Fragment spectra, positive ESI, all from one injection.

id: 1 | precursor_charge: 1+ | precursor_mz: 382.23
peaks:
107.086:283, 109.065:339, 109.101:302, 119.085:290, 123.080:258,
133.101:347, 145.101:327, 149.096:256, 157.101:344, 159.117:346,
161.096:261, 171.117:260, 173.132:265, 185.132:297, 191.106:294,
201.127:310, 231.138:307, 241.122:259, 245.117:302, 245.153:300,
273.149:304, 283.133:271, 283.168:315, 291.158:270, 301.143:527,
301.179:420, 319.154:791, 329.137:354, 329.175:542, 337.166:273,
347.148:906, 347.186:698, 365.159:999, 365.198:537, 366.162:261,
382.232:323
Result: Small ions: 173.132 C13H17+, 171.117 C13H15+, 159.117 C12H15+, 157.101 C12H13+, 149.096 C10H13O+, 145.101 C11H13+, 133.101 C10H13+, 119.085 C9H11+, 109.101 C8H13+, 107.086 C8H11+. Formula: undetermined. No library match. Eluted at 399 s.

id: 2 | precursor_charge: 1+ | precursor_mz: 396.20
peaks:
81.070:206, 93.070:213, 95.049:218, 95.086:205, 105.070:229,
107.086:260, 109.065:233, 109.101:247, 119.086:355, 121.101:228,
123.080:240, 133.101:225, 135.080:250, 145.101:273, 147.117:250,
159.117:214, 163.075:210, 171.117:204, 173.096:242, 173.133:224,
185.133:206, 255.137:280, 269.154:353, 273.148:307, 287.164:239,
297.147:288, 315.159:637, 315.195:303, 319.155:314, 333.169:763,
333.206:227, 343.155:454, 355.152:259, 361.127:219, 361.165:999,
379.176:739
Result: Small ions: 173.133 C13H17+, 171.117 C13H15+, 159.117 C12H15+, 147.117 C11H15+, 145.101 C11H13+, 133.101 C10H13+, 121.101 C9H13+, 119.086 C9H11+, 109.101 C8H13+, 107.086 C8H11+, 105.070 C8H9+, 95.086 C7H11+, 95.049 C6H7O+, 93.070 C7H9+, 81.070 C6H9+. Formula: undetermined. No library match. Eluted at 399 s.

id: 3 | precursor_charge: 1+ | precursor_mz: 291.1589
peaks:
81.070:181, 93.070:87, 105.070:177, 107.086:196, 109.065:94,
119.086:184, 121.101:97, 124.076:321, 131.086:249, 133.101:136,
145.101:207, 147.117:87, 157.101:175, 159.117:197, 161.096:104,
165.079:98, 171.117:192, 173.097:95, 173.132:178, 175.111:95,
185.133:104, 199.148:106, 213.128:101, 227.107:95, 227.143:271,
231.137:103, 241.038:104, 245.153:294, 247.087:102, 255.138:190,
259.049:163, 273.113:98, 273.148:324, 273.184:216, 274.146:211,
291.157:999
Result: Small ions: 173.132 C13H17+, 171.117 C13H15+, 159.117 C12H15+, 157.101 C12H13+, 147.117 C11H15+, 145.101 C11H13+, 133.101 C10H13+, 131.086 C10H11+, 124.076 C7H10NO+, 121.101 C9H13+, 119.086 C9H11+, 109.065 C7H9O+, 107.086 C8H11+, 105.070 C8H9+, 93.070 C7H9+, 81.070 C6H9+. Formula: undetermined. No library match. Eluted at 406 s.

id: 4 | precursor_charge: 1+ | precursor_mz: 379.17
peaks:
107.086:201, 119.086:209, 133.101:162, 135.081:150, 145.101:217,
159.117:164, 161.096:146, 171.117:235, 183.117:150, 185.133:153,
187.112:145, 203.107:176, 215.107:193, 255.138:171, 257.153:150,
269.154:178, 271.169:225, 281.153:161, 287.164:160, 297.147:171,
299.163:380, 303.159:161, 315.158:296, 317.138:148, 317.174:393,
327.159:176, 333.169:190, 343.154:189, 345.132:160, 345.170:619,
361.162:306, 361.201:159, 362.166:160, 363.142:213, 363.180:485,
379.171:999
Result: Reads as calcium adduct ion (CaC15H33NO5S+). Confidence 0.52. Eluted at 402 s.

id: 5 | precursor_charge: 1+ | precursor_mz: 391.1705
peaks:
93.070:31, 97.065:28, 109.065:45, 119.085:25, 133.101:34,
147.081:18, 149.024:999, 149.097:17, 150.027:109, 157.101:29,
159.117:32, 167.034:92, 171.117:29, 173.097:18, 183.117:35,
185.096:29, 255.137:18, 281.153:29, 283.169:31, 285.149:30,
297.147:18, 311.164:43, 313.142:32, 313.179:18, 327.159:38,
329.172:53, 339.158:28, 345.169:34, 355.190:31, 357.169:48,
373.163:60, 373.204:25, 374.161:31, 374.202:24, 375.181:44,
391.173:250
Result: Formula: undetermined. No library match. Eluted at 407 s.

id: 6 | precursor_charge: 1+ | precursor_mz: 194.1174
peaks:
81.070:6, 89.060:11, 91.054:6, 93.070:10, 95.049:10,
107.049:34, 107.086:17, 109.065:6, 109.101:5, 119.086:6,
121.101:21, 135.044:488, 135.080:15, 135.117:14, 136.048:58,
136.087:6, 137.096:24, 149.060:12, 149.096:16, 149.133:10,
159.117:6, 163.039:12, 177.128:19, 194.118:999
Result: Small ions: 107.049 C7H7O+. Formula: undetermined. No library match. Eluted at 402 s.

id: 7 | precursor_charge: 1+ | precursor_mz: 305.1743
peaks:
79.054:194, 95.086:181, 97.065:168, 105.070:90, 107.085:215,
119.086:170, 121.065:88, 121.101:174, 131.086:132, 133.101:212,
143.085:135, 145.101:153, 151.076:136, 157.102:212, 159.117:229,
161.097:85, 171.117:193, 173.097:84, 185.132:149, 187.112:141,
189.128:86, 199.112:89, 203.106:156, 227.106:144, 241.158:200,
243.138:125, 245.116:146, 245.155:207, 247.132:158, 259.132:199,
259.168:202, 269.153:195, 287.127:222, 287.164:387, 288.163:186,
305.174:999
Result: Small ions: 171.117 C13H15+, 159.117 C12H15+, 157.102 C12H13+, 145.101 C11H13+, 143.085 C11H11+, 133.101 C10H13+, 131.086 C10H11+, 121.101 C9H13+, 119.086 C9H11+, 107.085 C8H11+, 105.070 C8H9+, 97.065 C6H9O+, 95.086 C7H11+, 79.054 C6H7+. Formula: undetermined. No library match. Eluted at 405 s.

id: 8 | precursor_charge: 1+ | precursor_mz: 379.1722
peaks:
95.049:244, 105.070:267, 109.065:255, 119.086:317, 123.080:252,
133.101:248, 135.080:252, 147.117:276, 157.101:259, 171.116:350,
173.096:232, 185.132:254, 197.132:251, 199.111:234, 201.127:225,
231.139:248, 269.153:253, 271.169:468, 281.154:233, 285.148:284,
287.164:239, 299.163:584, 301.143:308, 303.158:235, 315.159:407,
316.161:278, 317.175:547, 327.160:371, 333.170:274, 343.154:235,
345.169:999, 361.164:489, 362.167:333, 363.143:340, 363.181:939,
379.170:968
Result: Small ions: 171.116 C13H15+, 157.101 C12H13+, 147.117 C11H15+, 133.101 C10H13+, 119.086 C9H11+, 105.070 C8H9+, 95.049 C6H7O+. Formula: undetermined. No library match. Eluted at 408 s.

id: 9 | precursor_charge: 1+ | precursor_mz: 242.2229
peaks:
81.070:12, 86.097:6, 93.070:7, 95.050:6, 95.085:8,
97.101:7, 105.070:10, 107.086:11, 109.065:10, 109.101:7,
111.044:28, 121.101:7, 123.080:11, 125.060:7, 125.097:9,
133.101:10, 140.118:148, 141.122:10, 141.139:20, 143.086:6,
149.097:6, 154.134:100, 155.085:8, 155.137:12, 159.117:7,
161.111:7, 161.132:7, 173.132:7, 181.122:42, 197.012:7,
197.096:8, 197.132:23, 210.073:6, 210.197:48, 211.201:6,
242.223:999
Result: Small ions: 154.134 C8H16N3+, 141.139 C8H17N2+, 140.118 C7H14N3+, 125.097 C8H13O+, 95.085 C7H11+, 81.070 C6H9+. Formula: undetermined. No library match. Eluted at 407 s.

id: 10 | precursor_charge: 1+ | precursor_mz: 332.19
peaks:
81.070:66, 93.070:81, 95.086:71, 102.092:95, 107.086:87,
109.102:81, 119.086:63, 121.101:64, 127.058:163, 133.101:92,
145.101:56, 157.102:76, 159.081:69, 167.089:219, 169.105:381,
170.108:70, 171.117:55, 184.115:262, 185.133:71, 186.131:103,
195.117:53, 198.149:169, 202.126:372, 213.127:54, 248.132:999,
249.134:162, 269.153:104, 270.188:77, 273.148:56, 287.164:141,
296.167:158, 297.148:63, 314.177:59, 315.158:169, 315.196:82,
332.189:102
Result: Small ions: 171.117 C13H15+, 157.102 C12H13+, 145.101 C11H13+, 133.101 C10H13+, 121.101 C9H13+, 119.086 C9H11+, 109.102 C8H13+, 107.086 C8H11+, 102.092 C5H12NO+, 95.086 C7H11+, 93.070 C7H9+, 81.070 C6H9+. Formula: undetermined. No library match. Eluted at 406 s.

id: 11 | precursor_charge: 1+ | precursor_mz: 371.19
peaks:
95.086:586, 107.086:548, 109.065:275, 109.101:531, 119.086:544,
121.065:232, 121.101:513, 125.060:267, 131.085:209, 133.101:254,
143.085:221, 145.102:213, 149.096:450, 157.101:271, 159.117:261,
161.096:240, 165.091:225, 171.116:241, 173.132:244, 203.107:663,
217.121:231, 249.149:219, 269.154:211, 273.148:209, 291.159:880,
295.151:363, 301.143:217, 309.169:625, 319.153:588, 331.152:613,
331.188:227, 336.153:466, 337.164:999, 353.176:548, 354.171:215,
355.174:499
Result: Small ions: 173.132 C13H17+, 159.117 C12H15+, 157.101 C12H13+, 145.102 C11H13+, 143.085 C11H11+, 133.101 C10H13+, 131.085 C10H11+, 121.101 C9H13+, 119.086 C9H11+, 109.101 C8H13+, 107.086 C8H11+, 95.086 C7H11+. Formula: undetermined. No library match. Eluted at 407 s.

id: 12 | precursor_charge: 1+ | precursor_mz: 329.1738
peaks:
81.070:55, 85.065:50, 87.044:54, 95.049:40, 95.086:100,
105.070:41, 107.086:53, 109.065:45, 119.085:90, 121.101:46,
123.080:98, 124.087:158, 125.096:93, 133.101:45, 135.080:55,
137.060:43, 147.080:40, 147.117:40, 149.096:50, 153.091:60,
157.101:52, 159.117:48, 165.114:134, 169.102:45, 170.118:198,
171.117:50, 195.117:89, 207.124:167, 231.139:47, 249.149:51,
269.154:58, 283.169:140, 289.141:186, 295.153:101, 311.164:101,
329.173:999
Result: Small ions: 171.117 C13H15+, 169.102 C13H13+, 159.117 C12H15+, 157.101 C12H13+, 149.096 C10H13O+, 147.117 C11H15+, 133.101 C10H13+, 121.101 C9H13+, 119.085 C9H11+, 107.086 C8H11+, 105.070 C8H9+, 95.086 C7H11+, 95.049 C6H7O+, 87.044 C4H7O2+, 85.065 C5H9O+, 81.070 C6H9+. Formula: undetermined. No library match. Eluted at 406 s.

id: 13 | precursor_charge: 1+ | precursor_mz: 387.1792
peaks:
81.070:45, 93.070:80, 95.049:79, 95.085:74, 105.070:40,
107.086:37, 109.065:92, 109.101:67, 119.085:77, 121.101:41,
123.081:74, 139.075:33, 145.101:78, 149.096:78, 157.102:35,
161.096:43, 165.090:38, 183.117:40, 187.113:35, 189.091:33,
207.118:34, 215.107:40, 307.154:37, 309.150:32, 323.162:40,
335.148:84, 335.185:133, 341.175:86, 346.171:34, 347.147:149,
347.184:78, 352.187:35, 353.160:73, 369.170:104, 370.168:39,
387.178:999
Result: Small ions: 157.102 C12H13+, 145.101 C11H13+, 123.081 C8H11O+, 121.101 C9H13+, 119.085 C9H11+, 109.101 C8H13+, 109.065 C7H9O+, 107.086 C8H11+, 105.070 C8H9+, 95.085 C7H11+, 93.070 C7H9+, 81.070 C6H9+. Formula: undetermined. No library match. Eluted at 398 s.

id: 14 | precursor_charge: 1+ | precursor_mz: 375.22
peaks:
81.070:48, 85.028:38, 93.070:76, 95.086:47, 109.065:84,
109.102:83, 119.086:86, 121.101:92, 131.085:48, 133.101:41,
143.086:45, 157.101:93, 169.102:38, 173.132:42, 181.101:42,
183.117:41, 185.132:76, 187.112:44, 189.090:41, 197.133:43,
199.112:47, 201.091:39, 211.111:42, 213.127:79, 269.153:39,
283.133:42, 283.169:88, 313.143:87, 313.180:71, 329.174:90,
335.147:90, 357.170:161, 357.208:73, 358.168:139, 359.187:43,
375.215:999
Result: Small ions: 173.132 C13H17+, 169.102 C13H13+, 157.101 C12H13+, 143.086 C11H11+, 133.101 C10H13+, 131.085 C10H11+, 121.101 C9H13+, 119.086 C9H11+, 109.102 C8H13+, 109.065 C7H9O+, 95.086 C7H11+, 93.070 C7H9+, 85.028 C4H5O2+, 81.070 C6H9+. Formula: undetermined. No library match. Eluted at 403 s.

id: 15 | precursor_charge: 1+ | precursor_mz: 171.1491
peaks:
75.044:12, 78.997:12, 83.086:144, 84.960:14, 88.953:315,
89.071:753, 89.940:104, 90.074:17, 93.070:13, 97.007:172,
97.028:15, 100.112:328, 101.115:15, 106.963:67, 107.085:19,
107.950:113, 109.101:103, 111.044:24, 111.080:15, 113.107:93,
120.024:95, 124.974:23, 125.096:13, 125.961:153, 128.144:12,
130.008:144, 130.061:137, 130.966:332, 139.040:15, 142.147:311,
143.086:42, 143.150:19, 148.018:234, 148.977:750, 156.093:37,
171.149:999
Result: Small ions: 113.107 C6H13N2+, 109.101 C8H13+, 100.112 C6H14N+, 89.071 C3H9N2O+, 83.086 C6H11+. Formula: undetermined. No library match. Eluted at 399 s.

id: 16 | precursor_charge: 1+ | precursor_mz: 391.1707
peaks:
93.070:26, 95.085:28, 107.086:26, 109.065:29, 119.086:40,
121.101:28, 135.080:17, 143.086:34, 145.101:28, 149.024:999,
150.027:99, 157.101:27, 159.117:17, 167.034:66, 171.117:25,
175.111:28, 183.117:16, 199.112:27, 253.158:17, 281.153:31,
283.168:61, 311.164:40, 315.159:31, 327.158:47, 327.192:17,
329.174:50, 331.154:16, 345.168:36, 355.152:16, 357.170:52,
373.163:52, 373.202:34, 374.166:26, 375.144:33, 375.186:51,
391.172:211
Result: Formula: undetermined. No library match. Eluted at 401 s.

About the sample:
Source given for the study: environmental samples
Acquired on: Q Exactive
Preparation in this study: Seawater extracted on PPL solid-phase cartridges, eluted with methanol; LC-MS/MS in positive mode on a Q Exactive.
This injection: material: seawater dissolved organic matter; extract: PPL solid-phase extraction; method: positive mode
Title: Marine DOM Hawaii K-Bay Survey
